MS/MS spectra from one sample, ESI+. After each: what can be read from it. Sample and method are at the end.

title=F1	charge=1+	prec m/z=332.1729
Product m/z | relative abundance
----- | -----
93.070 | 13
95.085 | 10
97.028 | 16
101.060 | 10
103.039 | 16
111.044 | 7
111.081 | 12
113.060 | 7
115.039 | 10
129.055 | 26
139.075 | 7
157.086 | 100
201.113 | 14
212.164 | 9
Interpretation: Low-mass fragments fit 157.086 C8H13O3+, 129.055 C6H9O3+, 115.039 C5H7O3+, 111.081 C7H11O+, 111.044 C6H7O2+, 103.039 C4H7O3+, 95.085 C7H11+, 93.070 C7H9+. Formula: undetermined. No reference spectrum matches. Elutes at 9.0 min.

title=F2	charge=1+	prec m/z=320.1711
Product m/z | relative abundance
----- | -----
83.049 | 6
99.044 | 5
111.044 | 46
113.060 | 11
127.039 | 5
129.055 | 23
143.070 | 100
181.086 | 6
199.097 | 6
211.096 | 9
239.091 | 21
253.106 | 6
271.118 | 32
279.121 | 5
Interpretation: [M+NH4]+ of C14H22O7; best candidate, uncertain: 6-O-(6-methoxy-6-oxohexanoyl) 1-O-methyl hexanedioate, COC(=O)CCCCC(=O)OC(=O)CCCCC(=O)OC. Elutes at 9.3 min.
Peak assignments: 83.049 C5H7O+ | 99.044 C5H7O2+ | 111.044 C6H7O2+ | 113.060 C6H9O2+ | 127.039 C6H7O3+ (loss of C8H19NO4) | 129.055 C6H9O3+ (loss of C8H17NO4) | 143.070 C7H11O3+ (loss of C7H15NO4) | 199.097 C10H15O4+ (loss of C4H11NO3) | 211.096 C11H15O4+ (loss of C3H11NO3) | 239.091 C12H15O5+ (loss of C2H11NO2) | 253.106 C13H17O5+ (loss of CH9NO2) | 271.118 C13H19O6+ (loss of CH7NO)
Structure candidates for C14H22O7 [M+NH4]+, most likely first: 6-O-(6-methoxy-6-oxohexanoyl) 1-O-methyl hexanedioate, COC(=O)CCCCC(=O)OC(=O)CCCCC(=O)OC 0.58 | 7-(6-carboxyhexanoyloxy)-7-oxoheptanoic acid, O=C(O)CCCCCC(=O)OC(=O)CCCCCC(=O)O 0.04 | something else 0.38

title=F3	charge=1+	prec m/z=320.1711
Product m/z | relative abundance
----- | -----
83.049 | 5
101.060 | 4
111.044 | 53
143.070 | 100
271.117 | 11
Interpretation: [M+NH4]+ of C14H22O7; best candidate, uncertain: 6-O-(6-methoxy-6-oxohexanoyl) 1-O-methyl hexanedioate, COC(=O)CCCCC(=O)OC(=O)CCCCC(=O)OC. Elutes at 9.5 min.
Peak assignments: 83.049 C5H7O+ | 101.060 C5H9O2+ | 111.044 C6H7O2+ | 143.070 C7H11O3+ (loss of C7H15NO4) | 271.117 C13H19O6+ (loss of CH7NO)
Structure candidates for C14H22O7 [M+NH4]+, most likely first: 6-O-(6-methoxy-6-oxohexanoyl) 1-O-methyl hexanedioate, COC(=O)CCCCC(=O)OC(=O)CCCCC(=O)OC 0.62 | 7-(6-carboxyhexanoyloxy)-7-oxoheptanoic acid, O=C(O)CCCCCC(=O)OC(=O)CCCCCC(=O)O 0.04 | something else 0.34

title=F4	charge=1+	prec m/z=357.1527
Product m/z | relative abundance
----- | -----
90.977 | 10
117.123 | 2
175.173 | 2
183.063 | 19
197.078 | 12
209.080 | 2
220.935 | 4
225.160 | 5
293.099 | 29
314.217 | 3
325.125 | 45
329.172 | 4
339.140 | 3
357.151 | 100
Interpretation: Ion C15H26NaO8+, likely [M+Na]+ of C15H26O8; structure open. Elutes at 9.0 min.
Peak assignments: 183.063 C7H12NaO4+ (loss of C8H14O4) | 197.078 C8H14NaO4+ (loss of C7H12O4) | 325.125 C14H22NaO7+ (loss of CH4O) | 339.140 C15H24NaO7+ (loss of H2O) | 357.151 precursor

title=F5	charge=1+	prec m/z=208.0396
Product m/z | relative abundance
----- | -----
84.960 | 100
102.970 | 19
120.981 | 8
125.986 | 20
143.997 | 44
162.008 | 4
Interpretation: Probably not a sample metabolite as such: calcium adduct ion, CaC7H10N3O2+. Elutes at 9.4 min.

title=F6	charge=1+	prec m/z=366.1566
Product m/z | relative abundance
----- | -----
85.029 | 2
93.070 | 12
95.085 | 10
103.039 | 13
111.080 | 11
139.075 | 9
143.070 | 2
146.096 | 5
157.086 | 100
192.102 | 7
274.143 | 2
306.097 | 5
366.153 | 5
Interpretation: Low-mass fragments fit 157.086 C8H13O3+, 103.039 C4H7O3+, 95.085 C7H11+, 93.070 C7H9+. Ranked ion formulas (unconfirmed): C18H24NO7+ (97% of fragment height). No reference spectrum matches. Elutes at 8.7 min.

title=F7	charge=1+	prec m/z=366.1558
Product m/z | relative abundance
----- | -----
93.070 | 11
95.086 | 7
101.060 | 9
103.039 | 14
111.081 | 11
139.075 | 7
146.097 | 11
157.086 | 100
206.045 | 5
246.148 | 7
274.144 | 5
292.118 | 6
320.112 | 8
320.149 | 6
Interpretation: Ranked ion formulas (unconfirmed): C18H24NO7+ (97% of fragment height). If right, neutral C18H23NO7, [M+H]+. Under C18H24NO7+: main product ions: 320.149 C17H22NO5+, 320.112 C16H18NO6+, 292.118 C15H18NO5+, 274.144 C16H20NO3+, 246.148 C15H20NO2+, 206.045 C10H8NO4+, 157.086 C8H13O3+, 146.097 C10H12N+, 139.075 C8H11O2+, 111.081 C7H11O+, 103.039 C4H7O3+, 101.060 C5H9O2+, 95.086 C7H11+, 93.070 C7H9+. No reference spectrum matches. Elutes at 9.0 min.

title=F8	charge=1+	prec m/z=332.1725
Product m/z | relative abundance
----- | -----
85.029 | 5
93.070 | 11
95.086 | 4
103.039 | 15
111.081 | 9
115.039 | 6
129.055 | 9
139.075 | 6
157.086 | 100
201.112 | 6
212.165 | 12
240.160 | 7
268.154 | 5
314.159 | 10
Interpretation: Best ion formula, uncertain: C15H26NO7+. Another ion of the same compound would help confirm this. Elutes at 9.3 min.
Peak assignments: 85.029 C4H5O2+ | 93.070 C7H9+ | 95.086 C7H11+ | 103.039 C4H7O3+ | 111.081 C7H11O+ | 115.039 C5H7O3+ | 129.055 C6H9O3+ | 139.075 C8H11O2+ (loss of C7H15NO5) | 157.086 C8H13O3+ (loss of C7H13NO4) | 201.112 C10H17O4+ (loss of C5H9NO3) | 212.165 C12H22NO2+ (loss of C3H4O5) | 240.160 C13H22NO3+ (loss of C2H4O4) | 268.154 C14H22NO4+ (loss of CH2O2 + H2O) | 314.159 C15H24NO6+ (loss of H2O)

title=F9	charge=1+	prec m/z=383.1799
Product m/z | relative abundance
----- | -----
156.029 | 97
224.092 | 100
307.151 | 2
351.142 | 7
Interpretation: Ranked ion formulas (unconfirmed): C18H27N2O7+ (96% of fragment height). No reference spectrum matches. Elutes at 9.4 min.

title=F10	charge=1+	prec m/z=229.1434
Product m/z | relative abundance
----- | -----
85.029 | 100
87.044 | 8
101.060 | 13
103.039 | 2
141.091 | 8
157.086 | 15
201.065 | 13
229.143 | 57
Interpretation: Ion formula C12H21O4+; adduct and structure open. This scan alone may not settle the call. Elutes at 8.7 min.
Peak assignments: 85.029 C4H5O2+ (loss of C8H16O2) | 87.044 C4H7O2+ (loss of C8H14O2) | 101.060 C5H9O2+ (loss of C7H12O2) | 141.091 C8H13O2+ (loss of C4H8O2) | 157.086 C8H13O3+ (loss of C4H8O) | 229.143 precursor

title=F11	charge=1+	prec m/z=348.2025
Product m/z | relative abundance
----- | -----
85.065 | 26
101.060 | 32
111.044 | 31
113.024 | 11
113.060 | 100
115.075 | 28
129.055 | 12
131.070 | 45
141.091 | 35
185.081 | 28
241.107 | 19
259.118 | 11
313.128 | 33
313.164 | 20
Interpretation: Neutral losses: H2O + NH3 to 313.164. Low-mass fragments fit 131.070 C6H11O3+, 113.060 C6H9O2+, 113.024 C5H5O3+, 111.044 C6H7O2+, 101.060 C5H9O2+, 85.065 C5H9O+. Ranked ion formulas (unconfirmed): C16H30NO7+ (87% of fragment height). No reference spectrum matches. Elutes at 8.9 min.

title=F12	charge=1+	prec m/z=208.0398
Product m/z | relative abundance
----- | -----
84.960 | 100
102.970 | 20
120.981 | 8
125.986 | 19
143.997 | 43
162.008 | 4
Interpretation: Probably not a sample metabolite as such: calcium adduct ion, CaC7H10N3O2+. Elutes at 9.2 min.

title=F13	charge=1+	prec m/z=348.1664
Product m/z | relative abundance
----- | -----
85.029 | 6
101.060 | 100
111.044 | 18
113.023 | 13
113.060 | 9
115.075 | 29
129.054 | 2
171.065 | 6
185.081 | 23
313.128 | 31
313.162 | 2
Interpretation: Ion C15H26NO8+, likely [M+NH4]+ of C15H22O8; structure open. Elutes at 8.7 min.
Peak assignments: 85.029 C4H5O2+ | 101.060 C5H9O2+ | 111.044 C6H7O2+ | 113.023 C5H5O3+ | 113.060 C6H9O2+ | 115.075 C6H11O2+ | 171.065 C8H11O4+ (loss of C7H15NO4) | 185.081 C9H13O4+ (loss of C6H13NO4) | 313.128 C15H21O7+ (loss of H2O + NH3)

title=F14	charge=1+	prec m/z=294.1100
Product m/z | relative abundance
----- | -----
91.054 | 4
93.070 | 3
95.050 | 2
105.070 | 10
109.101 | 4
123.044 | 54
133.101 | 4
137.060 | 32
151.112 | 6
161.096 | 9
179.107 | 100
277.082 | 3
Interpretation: Ranked ion formulas (unconfirmed): C11H21NO6P+ (100% of fragment height); C16H17NNaO3+ (100% of fragment height). If right, neutral C11H20NO6P, [M+H]+. Under C11H21NO6P+: fragment formulas: 161.096 C11H13O+, 151.112 C10H15O+, 137.060 C8H9O2+, 133.101 C10H13+, 123.044 C7H7O2+, 105.070 C8H9+. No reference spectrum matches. Elutes at 9.0 min.

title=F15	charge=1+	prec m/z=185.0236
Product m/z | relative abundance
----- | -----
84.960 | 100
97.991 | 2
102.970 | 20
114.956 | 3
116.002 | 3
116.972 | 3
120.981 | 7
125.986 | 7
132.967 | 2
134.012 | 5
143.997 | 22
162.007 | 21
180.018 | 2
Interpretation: Probably not a sample metabolite as such: calcium adduct ion, CaC5H9N2O3+. Elutes at 9.4 min.

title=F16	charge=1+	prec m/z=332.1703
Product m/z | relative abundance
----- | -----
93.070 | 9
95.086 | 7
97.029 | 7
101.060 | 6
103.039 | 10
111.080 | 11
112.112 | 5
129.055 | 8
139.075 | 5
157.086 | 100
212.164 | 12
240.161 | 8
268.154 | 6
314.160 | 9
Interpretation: Best ion formula, uncertain: C15H26NO7+. This scan alone may not settle the call. Elutes at 9.2 min.
Peak assignments: 93.070 C7H9+ | 95.086 C7H11+ | 97.029 C5H5O2+ | 101.060 C5H9O2+ | 103.039 C4H7O3+ | 111.080 C7H11O+ | 112.112 C7H14N+ | 129.055 C6H9O3+ | 139.075 C8H11O2+ (loss of C7H15NO5) | 157.086 C8H13O3+ (loss of C7H13NO4) | 212.164 C12H22NO2+ (loss of C3H4O5) | 268.154 C14H22NO4+ (loss of CH2O2 + H2O) | 314.160 C15H24NO6+ (loss of H2O)

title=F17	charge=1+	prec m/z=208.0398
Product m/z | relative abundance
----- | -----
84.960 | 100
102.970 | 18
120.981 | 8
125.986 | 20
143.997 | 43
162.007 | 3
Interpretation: Probably not a sample metabolite as such: calcium adduct ion, CaC7H10N3O2+. Elutes at 9.0 min.

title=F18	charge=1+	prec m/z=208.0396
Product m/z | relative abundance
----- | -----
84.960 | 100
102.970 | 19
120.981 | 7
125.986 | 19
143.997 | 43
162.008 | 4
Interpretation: Probably not a sample metabolite as such: calcium adduct ion, CaC7H10N3O2+. Elutes at 9.3 min.

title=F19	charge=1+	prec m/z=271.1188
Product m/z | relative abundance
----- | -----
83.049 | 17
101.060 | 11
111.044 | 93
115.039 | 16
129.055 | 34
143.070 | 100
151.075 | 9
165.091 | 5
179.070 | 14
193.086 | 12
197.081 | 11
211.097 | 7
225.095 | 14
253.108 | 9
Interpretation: Best ion formula, uncertain: C13H19O6+. Elutes at 9.1 min.
Peak assignments: 83.049 C5H7O+ (loss of C8H12O5) | 101.060 C5H9O2+ (loss of C8H10O4) | 111.044 C6H7O2+ (loss of C7H12O4) | 115.039 C5H7O3+ (loss of C8H12O3) | 129.055 C6H9O3+ (loss of C7H10O3) | 143.070 C7H11O3+ (loss of C6H8O3) | 151.075 C9H11O2+ (loss of C4H8O4) | 165.091 C10H13O2+ (loss of C3H6O4) | 179.070 C10H11O3+ (loss of C3H8O3) | 193.086 C11H13O3+ (loss of C2H6O3) | 197.081 C10H13O4+ (loss of C3H6O2) | 211.097 C11H15O4+ (loss of C2H4O2) | 253.108 C13H17O5+ (loss of H2O)

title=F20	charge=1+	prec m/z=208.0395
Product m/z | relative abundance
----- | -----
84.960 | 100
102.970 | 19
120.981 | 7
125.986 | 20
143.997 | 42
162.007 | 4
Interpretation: Probably not a sample metabolite as such: calcium adduct ion, CaC7H10N3O2+. Elutes at 9.1 min.

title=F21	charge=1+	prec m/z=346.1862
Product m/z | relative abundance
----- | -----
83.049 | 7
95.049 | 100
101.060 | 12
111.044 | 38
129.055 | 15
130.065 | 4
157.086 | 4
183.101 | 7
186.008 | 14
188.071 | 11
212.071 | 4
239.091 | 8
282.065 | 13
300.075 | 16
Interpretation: Ion C16H28NO7+, likely [M+NH4]+ of C16H24O7; structure open. Elutes at 8.6 min.
Peak assignments: 83.049 C5H7O+ | 95.049 C6H7O+ | 101.060 C5H9O2+ | 111.044 C6H7O2+ | 129.055 C6H9O3+ | 183.101 C10H15O3+ (loss of C6H13NO4) | 188.071 C11H10NO2+ (loss of C5H18O5)

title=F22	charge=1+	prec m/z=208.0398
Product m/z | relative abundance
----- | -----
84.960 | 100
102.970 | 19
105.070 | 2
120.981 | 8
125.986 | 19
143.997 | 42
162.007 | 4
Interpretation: Probably not a sample metabolite as such: calcium adduct ion, CaC7H10N3O2+. Elutes at 8.8 min.

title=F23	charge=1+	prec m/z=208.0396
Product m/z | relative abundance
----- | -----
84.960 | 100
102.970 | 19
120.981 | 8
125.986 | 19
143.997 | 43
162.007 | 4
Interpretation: Probably not a sample metabolite as such: calcium adduct ion, CaC7H10N3O2+. Elutes at 8.9 min.

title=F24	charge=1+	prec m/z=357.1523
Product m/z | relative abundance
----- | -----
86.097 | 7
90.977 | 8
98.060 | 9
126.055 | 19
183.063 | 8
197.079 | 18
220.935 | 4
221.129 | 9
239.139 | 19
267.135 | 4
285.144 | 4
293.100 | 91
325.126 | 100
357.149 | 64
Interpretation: Neutral losses: CH4O to 325.126. Low-mass fragments fit 126.055 C6H8NO2+, 98.060 C5H8NO+, 86.097 C5H12N+. Formula: undetermined. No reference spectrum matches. Elutes at 9.2 min.

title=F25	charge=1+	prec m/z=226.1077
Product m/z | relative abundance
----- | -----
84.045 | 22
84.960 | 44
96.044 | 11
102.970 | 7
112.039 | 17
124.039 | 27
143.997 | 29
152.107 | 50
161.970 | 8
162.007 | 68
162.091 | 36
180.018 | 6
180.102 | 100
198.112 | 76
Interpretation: Ion C11H16NO4+, likely [M+H]+ of C11H15NO4; structure open. Class: Carboxylic acids and derivatives. Elutes at 8.6 min.
Peak assignments: 84.045 C4H6NO+ (loss of C7H10O3) | 96.044 C5H6NO+ (loss of C6H10O3) | 112.039 C5H6NO2+ (loss of C6H10O2) | 124.039 C6H6NO2+ (loss of C5H10O2) | 152.107 C9H14NO+ (loss of C2H2O3) | 162.091 C10H12NO+ (loss of CH2O2 + H2O) | 180.102 C10H14NO2+ (loss of CH2O2) | 198.112 C10H16NO3+ (loss of CO)
Structure candidates for C11H15NO4 [M+H]+, most likely first: CC(C)CC(C(=O)O)N(C=O)c1ccco1 (in silico) 0.15 | something else 0.85

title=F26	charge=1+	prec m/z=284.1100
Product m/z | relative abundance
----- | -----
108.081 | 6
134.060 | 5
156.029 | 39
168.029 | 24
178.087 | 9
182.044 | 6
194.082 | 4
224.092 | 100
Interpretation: Low-mass fragments fit 108.081 C7H10N+. Ranked ion formulas (unconfirmed): C11H19NNaO6+ (89% of fragment height). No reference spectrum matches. Elutes at 8.7 min.

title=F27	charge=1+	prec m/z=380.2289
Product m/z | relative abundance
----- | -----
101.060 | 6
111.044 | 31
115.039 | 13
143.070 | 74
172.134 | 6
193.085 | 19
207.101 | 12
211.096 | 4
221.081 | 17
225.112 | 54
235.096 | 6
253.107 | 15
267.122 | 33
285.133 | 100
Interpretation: Low-mass fragments fit 172.134 C9H18NO2+, 115.039 C5H7O3+. Ranked ion formulas (unconfirmed): C17H34NO8+ (64% of fragment height). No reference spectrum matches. Elutes at 9.1 min.

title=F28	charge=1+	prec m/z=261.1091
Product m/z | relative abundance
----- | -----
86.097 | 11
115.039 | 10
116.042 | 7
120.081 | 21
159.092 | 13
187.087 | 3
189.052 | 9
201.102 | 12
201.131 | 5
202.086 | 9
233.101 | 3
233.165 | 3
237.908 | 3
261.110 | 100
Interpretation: Low-mass fragments fit 120.081 C8H10N+, 115.039 C5H7O3+, 86.097 C5H12N+. Often a marker: 120.081 (phenylalanine immonium), 86.097 (leucine or isoleucine immonium); isomers are possible. Formula: undetermined. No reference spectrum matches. Elutes at 9.1 min.

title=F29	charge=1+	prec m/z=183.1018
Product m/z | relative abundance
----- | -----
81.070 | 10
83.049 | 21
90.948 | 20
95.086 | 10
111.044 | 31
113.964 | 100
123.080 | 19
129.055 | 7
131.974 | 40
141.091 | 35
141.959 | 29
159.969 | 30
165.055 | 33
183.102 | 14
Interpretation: Ion formula C10H15O3+; adduct and structure open. Some main peaks are unassigned, so the spectrum may be mixed. Elutes at 9.2 min.

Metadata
Organism: Serratia plymuthica
Mass spectrometer: Q-Exactive
Study design: Interaction between the fungus Fusarium culmorum and the bacterium Serratia plymuthica grown on PDA agar plates. Extracts from the interaction zone are compared with the monocultures and the medium alone using untargeted metabolomics.
Preparation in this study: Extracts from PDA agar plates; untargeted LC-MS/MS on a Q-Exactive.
Medium: PDA agar
Treatment: monoculture
Data set: Fusarium - Serratia Interaction
Tags: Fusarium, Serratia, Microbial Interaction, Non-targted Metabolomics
